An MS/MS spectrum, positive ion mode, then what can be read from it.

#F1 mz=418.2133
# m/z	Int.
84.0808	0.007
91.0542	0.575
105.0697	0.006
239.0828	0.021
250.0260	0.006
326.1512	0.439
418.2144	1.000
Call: Low-mass fragments fit 91.0542 C7H7+. Commonly read as 91.0542 (benzyl or tropylium), though other structures fit. Candidate ion formulas, none certain: C23H33NO4P+, score 0.39. Eluted at 239 s.

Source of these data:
Organism: Homo sapiens
MS platform: Q Exactive
Study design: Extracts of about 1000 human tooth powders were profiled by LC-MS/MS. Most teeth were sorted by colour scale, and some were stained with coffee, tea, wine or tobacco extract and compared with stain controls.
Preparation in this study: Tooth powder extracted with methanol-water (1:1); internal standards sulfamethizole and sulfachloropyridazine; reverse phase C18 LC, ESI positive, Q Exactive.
Material: tooth powder
Clinical group: no disease reported
Method: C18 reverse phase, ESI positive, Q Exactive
Extract: methanol-water (1:1)
Project: phase2 1000 teeth
